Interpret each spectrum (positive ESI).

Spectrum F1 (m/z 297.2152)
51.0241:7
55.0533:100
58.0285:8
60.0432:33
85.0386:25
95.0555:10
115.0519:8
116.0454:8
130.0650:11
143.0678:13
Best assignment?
Small ions: 85.0386 C3H5N2O+, 60.0432 C2H6NO+, 58.0285 C2H4NO+, 55.0533 C4H7+, 51.0241 C4H3+. Formula candidates: C16H29N2O3+ (score 0.47, explains 75%). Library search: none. tR 1.3 min.

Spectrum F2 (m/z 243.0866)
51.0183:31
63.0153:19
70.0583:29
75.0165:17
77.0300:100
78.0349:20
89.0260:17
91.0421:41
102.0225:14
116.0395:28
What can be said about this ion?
Best ion formula, uncertain: C12H11N4O2+. This scan alone may not settle the call. Much of the strong signal is not assigned to this ion. tR 1.3 min.

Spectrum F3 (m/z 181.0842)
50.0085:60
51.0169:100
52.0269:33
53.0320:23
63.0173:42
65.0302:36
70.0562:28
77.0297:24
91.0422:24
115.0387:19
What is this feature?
Best ion formula, uncertain: C10H13O3+. Much of the strong signal is not assigned to this ion. tR 1.3 min.

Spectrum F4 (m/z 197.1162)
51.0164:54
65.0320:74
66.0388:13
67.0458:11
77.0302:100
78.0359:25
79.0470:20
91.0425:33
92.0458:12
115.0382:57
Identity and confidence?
Composition C11H17O3+; not identified further. This scan alone may not settle the call. Much of the strong signal is not assigned to this ion. tR 1.4 min.

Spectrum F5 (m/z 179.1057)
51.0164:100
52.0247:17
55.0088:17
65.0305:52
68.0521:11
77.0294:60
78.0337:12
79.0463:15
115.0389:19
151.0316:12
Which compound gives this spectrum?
Best ion formula, uncertain: C11H15O2+. This scan alone may not settle the call. Much of the strong signal is not assigned to this ion. tR 1.4 min.

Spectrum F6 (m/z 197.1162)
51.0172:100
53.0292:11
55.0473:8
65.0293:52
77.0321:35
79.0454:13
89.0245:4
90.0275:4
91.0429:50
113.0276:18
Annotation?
Composition C11H17O3+; not identified further. This scan alone may not settle the call. Much of the strong signal is not assigned to this ion. tR 1.4 min.

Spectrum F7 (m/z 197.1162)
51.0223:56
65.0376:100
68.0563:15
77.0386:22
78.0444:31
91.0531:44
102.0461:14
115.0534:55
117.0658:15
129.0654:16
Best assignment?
Ion C11H17O3+, likely [M+H]+ of C11H16O3; structure open. tR 1.4 min.
Assigned peaks: 115.0534: C9H7+ loss of C2H10O3; 91.0531: C7H7+ loss of C4H10O3; 77.0386: C6H5+ loss of C5H12O3; 65.0376: C5H5+ loss of C6H12O3; 51.0223: C4H3+ loss of C7H14O3

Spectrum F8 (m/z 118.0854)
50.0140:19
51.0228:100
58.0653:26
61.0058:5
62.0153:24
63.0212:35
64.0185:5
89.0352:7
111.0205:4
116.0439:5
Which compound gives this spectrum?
Best ion formula, uncertain: C5H12NO2+. Likely class: Carboxylic acids and derivatives. tR 1.4 min.
Assigned peaks: 58.0653: C3H8N+ loss of C2H4O2; 51.0228: C4H3+ loss of CH9NO2

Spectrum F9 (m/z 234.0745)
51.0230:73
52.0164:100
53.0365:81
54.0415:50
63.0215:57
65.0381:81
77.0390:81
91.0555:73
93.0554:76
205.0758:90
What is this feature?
Precursor loses C2H8NO4P to 93.0554. Small ions: 77.0390 C6H5+, 52.0164 C3H2N+, 51.0230 C4H3+. No formula scored well. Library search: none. tR 1.4 min.

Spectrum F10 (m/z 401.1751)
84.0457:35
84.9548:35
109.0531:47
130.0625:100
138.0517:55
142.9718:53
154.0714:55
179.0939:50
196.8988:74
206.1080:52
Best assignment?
Small ions: 84.0457 C4H6NO+. Commonly read as 84.0457 (glutamate or glutamine fragment), though other structures fit. No formula scored well. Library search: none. tR 1.4 min.

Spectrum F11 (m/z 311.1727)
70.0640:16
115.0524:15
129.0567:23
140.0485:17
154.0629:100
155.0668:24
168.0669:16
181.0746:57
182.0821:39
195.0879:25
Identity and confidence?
Ion C19H23N2O2+, likely [M+H]+ of C19H22N2O2; structure open. tR 1.5 min.
Candidates for C19H22N2O2 [M+H]+, with the chance of each: O=C(O)CCCCCCCc1nccc2c1[nH]c1ccccc12 (in silico) 0.08; CC(C)(O)C1CCC(Cc2nccc3c2[nH]c2ccccc23)O1 0.06; n-pentyl beta-carboline-1-propionate, CCCCCOC(=O)CCc1nccc2c1[nH]c1ccccc12 0.06; not listed 0.80
Assigned peaks: 181.0746: C12H9N2+ loss of C7H14O2; 140.0485: C10H6N+ loss of C9H17NO2; 115.0524: C9H7+ loss of C10H16N2O2; 70.0640: C4H8N+

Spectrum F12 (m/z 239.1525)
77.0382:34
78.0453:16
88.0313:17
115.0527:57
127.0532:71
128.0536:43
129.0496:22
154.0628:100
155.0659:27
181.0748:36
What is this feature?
Best ion formula, uncertain: C16H19N2+. tR 1.6 min.
Assigned peaks: 181.0748: C12H9N2+ loss of C4H10; 127.0532: C10H7+ loss of C6H12N2; 115.0527: C9H7+ loss of C7H12N2; 77.0382: C6H5+ loss of C10H14N2

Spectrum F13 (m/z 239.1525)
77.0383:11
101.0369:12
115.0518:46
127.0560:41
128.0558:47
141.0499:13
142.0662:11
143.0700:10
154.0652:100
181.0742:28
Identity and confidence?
Best ion formula, uncertain: C16H19N2+. This scan alone may not settle the call. tR 1.6 min.
Assigned peaks: 181.0742: C12H9N2+ loss of C4H10; 154.0652: C11H8N+ loss of C5H11N; 142.0662: C10H8N+ loss of C6H11N; 101.0369: C8H5+ loss of C8H14N2; 77.0383: C6H5+ loss of C10H14N2

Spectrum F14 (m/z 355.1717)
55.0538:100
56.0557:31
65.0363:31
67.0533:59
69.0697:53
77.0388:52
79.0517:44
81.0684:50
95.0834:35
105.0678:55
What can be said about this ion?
Small ions: 77.0388 C6H5+, 69.0697 C5H9+, 55.0538 C4H7+. Formula candidates: C16H28NaO7+ (score 0.12, explains 91%). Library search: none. tR 1.8 min.

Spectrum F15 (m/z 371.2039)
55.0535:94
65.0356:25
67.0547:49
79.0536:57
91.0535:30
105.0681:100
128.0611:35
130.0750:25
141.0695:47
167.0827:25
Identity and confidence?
Small ions: 67.0547 C5H7+, 55.0535 C4H7+. No formula scored well. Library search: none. tR 1.8 min.

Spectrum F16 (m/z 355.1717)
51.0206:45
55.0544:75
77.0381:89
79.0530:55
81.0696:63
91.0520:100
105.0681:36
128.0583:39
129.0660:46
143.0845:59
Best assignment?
Small ions: 55.0544 C4H7+. No formula scored well. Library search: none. tR 1.8 min.

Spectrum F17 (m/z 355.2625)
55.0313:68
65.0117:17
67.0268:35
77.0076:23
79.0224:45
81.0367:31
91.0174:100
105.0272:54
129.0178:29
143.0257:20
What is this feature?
Best ion formula, uncertain: C24H35O2+. Another ion of the same compound would help confirm this. Much of the strong signal is not assigned to this ion. tR 1.9 min.

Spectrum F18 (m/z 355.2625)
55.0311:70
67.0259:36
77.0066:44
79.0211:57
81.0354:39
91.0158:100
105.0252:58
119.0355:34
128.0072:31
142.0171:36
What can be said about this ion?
Best ion formula, uncertain: C24H35O2+. Another ion of the same compound would help confirm this. Much of the strong signal is not assigned to this ion. tR 1.9 min.

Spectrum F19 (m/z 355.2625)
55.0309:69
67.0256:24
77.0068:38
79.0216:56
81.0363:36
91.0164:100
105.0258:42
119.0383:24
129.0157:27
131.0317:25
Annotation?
Best ion formula, uncertain: C24H35O2+. Another ion of the same compound would help confirm this. Much of the strong signal is not assigned to this ion. tR 1.9 min.

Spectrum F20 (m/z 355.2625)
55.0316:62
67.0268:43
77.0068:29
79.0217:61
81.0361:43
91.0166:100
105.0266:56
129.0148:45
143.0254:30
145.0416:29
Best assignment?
Best ion formula, uncertain: C24H35O2+. Another ion of the same compound would help confirm this. Much of the strong signal is not assigned to this ion. tR 1.9 min.

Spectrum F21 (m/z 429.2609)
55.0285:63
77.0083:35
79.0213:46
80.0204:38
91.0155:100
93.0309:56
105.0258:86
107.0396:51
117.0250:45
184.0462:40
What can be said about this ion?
Best ion formula, uncertain: C24H38NaO5+. This scan alone may not settle the call. Much of the strong signal is not assigned to this ion. tR 1.9 min.

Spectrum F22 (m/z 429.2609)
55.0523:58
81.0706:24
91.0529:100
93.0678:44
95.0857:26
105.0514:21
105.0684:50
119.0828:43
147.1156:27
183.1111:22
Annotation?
Best ion formula, uncertain: C26H37O5+. Much of the strong signal is not assigned to this ion. tR 1.9 min.

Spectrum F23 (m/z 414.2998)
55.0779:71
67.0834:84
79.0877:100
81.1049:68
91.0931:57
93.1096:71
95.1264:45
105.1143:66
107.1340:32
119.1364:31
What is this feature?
Composition C26H40NO3+; not identified further. This scan alone may not settle the call. Much of the strong signal is not assigned to this ion. tR 1.9 min.

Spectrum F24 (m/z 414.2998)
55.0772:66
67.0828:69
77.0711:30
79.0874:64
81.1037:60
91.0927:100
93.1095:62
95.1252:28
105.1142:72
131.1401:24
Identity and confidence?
Composition C26H40NO3+; not identified further. This scan alone may not settle the call. Much of the strong signal is not assigned to this ion. tR 1.9 min.

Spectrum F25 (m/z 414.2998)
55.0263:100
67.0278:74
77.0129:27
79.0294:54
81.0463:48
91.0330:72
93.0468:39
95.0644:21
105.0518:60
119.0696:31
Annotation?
Composition C26H40NO3+; not identified further. This scan alone may not settle the call. Much of the strong signal is not assigned to this ion. tR 1.9 min.

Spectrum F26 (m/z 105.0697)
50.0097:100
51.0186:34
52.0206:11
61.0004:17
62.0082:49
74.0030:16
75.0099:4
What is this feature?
Composition C8H9+; not identified further. Much of the strong signal is not assigned to this ion. tR 1.9 min.

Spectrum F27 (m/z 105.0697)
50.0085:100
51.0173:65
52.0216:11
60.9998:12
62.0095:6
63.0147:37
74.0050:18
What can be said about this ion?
Composition C8H9+; not identified further. Much of the strong signal is not assigned to this ion. tR 1.9 min.

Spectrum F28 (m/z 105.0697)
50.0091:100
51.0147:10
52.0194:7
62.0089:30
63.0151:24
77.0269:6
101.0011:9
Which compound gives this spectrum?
Composition C8H9+; not identified further. Much of the strong signal is not assigned to this ion. tR 2.0 min.

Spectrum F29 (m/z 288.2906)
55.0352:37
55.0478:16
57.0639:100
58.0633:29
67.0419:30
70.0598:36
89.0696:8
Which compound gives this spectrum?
Composition C17H38NO2+; not identified further. This scan alone may not settle the call. Much of the strong signal is not assigned to this ion. tR 2.0 min.

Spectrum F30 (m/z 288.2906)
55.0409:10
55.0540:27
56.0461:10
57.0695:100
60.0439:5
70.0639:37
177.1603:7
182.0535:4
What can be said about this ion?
Best ion formula, uncertain: C17H38NO2+. tR 2.0 min.
Assigned peaks: 57.0695: C4H9+; 55.0540: C4H7+

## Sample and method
Sample origin: Antarctic bacteria
Mass spectrometer: Agilent QTOF
Medium: CGA
Dataset: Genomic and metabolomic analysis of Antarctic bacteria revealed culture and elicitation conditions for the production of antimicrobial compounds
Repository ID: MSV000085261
